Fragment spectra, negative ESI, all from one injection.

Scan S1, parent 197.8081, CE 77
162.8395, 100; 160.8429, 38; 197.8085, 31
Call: Likely inorganic or metal-containing ion. A better scan would help confirm this. Confidence 0.78. Elutes at 469 s.

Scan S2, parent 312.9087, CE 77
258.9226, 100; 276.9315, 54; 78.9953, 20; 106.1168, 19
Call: Likely inorganic or metal-containing ion. Confidence 0.65. Elutes at 469 s.

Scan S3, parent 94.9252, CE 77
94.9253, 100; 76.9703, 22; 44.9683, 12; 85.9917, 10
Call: Likely inorganic or metal-containing ion. A better scan would help confirm this. Confidence 0.78. Elutes at 470 s.

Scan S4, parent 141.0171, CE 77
59.0140, 100 C2H3O2- (loss of C2H3NaO2); 70.9465, 11; 68.1001, 11; 92.9547, 11; 57.0400, 10; 67.9336, 10
Call: Best ion formula, uncertain: C4H6NaO4-. Another ion of the same compound would help confirm this. Confidence 0.82. Elutes at 470 s.

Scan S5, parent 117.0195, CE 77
73.0296, 100 C3H5O2- (loss of CO2); 117.0196, 40 precursor; 99.0089, 9 C4H3O3- (loss of H2O)
Call: Tentatively Succinic acid, O=C(O)CCC(=O)O or a related isomer (C4H6O4, [M-H]-). Confidence 0.62. Elutes at 470 s.
Ranked candidates for C4H6O4 [M-H]-: Succinic acid, O=C(O)CCC(=O)O, p=47%; none of these, p=53%

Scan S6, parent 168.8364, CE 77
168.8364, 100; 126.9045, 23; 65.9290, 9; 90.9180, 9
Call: Likely inorganic or metal-containing ion. A better scan would help confirm this. Confidence 0.77. Elutes at 470 s.

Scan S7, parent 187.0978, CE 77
125.0975, 100 C8H13O- (loss of CH2O3); 187.0986, 39 precursor; 97.0663, 15 C6H9O- (loss of C3H6O3); 80.9346, 12
Call: C9H15O4-; most likely C9H16O4 as [M-H]-. No structure assigned. Confidence 0.88. Elutes at 471 s.
Ranked candidates for C9H16O4 [M-H]-: Azelaic acid, O=C(O)CCCCCCCC(=O)O, p=41%; none of these, p=59%

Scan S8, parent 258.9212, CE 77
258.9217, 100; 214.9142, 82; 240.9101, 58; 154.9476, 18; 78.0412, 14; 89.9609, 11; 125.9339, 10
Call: Likely inorganic or metal-containing ion. Confidence 0.80. Elutes at 471 s.

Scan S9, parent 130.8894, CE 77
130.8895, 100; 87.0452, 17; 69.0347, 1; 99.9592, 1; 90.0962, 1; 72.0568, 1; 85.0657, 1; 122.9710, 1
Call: Formula: undetermined. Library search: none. Elutes at 472 s.

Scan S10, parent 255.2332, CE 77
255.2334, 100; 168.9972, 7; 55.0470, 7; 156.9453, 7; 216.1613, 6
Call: Best ion formula, uncertain: C16H31O2-. Elutes at 472 s.

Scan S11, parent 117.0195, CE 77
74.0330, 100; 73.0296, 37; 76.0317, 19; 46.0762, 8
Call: C4H5O4-; most likely C4H6O4 as [M-H]-. No structure assigned. Some main peaks are unassigned, so the spectrum may be mixed. Elutes at 472 s.

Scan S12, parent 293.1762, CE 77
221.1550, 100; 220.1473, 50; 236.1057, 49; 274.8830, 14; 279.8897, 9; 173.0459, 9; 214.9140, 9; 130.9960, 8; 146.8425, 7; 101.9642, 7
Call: Ranked ion formulas (unconfirmed): C17H25O4- 0.83. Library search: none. Elutes at 472 s.

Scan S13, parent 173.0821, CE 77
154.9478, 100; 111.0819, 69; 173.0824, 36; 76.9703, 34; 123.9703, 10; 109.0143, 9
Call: C8H13O4-; most likely C8H14O4 as [M-H]-. No structure assigned. The spectrum may be mixed. Elutes at 473 s.

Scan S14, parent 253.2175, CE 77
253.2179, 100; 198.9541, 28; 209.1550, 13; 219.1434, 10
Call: The ion is C16H29O2-. The spectrum may be mixed. Elutes at 474 s.

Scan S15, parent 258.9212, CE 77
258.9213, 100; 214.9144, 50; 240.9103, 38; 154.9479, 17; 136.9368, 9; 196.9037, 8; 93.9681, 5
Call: Likely inorganic or metal-containing ion. Confidence 0.80. Elutes at 475 s.

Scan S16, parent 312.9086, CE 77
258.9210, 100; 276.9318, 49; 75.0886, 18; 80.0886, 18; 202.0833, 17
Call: Likely inorganic or metal-containing ion. A better scan would help confirm this. Confidence 0.78. Elutes at 475 s.

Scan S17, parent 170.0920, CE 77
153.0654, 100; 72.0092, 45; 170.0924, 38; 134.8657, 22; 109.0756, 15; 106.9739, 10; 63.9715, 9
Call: Precursor loses NH3 to 153.0654. Formula: undetermined. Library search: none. Elutes at 477 s.

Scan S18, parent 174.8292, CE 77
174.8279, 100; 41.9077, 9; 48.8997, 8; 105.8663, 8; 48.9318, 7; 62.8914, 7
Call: Likely inorganic or metal-containing ion. Confidence 0.65. Elutes at 477 s.

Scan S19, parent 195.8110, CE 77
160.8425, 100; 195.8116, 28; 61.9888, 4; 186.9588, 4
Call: Likely inorganic or metal-containing ion. A better scan would help confirm this. Confidence 0.76. Elutes at 477 s.

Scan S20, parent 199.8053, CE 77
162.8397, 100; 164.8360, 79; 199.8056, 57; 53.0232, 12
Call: Likely inorganic or metal-containing ion. A better scan would help confirm this. Confidence 0.78. Elutes at 477 s.

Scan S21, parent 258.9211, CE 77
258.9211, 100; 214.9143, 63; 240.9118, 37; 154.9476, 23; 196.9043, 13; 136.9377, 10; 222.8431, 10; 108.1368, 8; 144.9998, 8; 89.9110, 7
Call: Likely inorganic or metal-containing ion. Confidence 0.80. Elutes at 479 s.

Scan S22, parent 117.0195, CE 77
73.0296, 100 C3H5O2- (loss of CO2); 117.0196, 39 precursor; 99.0090, 9 C4H3O3- (loss of H2O)
Call: Tentatively Succinic acid, O=C(O)CCC(=O)O (C4H6O4, [M-H]-). Confidence 0.50. Elutes at 479 s.
Ranked candidates for C4H6O4 [M-H]-: Succinic acid, O=C(O)CCC(=O)O, p=50%; none of these, p=50%

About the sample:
Source: Escherichia coli
MS platform: Thermo Orbitrap Exploris 240
Dose: 4x MIC
Time: 0 h
Material: bacterial cell pellet
Strain: clinical isolate
Data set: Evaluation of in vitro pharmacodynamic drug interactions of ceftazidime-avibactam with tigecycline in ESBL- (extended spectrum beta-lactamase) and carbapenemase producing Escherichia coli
